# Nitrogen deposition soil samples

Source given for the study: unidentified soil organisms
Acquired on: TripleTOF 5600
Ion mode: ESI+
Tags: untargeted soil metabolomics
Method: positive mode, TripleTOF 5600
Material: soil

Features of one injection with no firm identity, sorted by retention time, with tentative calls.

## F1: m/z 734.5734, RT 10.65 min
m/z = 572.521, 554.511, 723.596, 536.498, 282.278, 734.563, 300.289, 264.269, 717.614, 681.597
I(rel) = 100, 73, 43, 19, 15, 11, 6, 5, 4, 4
ann = C34H70NO5+ loss of C6H10O5, C34H68NO4+ loss of C6H12O6, -, -, C18H36NO+, -, C18H38NO2+, C18H34N+, -, -
Call: Tentative composition C40H80NO10+. Class: Sphingolipids.

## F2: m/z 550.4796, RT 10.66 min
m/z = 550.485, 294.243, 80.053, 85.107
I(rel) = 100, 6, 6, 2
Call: Tentative composition C34H64NO4+. A better scan would help confirm this.

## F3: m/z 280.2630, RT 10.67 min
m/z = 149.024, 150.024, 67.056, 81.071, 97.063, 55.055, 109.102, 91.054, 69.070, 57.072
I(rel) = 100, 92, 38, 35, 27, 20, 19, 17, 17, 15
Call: Tentative composition C18H34NO+. Some main peaks are unassigned, so the spectrum may be mixed.

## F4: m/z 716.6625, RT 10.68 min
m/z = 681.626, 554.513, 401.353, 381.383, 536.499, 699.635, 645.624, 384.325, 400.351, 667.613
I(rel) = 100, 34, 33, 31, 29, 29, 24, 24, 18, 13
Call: Neutral losses: NH3 to 699.635, H2O + NH3 to 681.626. No formula scored well. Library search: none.

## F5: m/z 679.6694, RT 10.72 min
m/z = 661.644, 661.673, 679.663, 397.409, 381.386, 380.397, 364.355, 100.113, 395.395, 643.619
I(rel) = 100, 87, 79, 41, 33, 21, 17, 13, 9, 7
ann = -, -, -, -, C24H49N2O+, -, C24H46NO+, C6H14N+, -, -
Call: Tentative composition C43H87N2O3+. A better scan would help confirm this.

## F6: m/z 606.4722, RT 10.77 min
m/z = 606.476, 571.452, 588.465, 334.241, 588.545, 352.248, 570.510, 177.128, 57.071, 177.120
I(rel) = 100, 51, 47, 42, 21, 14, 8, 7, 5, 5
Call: Neutral losses: H2O to 588.465. Small ions: 57.071 C4H9+. No formula scored well. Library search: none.

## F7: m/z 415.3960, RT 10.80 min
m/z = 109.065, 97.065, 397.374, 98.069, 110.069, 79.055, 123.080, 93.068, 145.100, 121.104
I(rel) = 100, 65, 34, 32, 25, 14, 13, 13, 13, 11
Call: Small ions: 79.055 C6H7+. No formula scored well. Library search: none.

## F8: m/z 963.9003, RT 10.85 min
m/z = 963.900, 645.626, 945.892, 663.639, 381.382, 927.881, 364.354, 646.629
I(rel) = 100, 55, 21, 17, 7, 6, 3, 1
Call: Neutral losses: H2O to 945.892, 2 H2O to 927.881. No formula scored well. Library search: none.
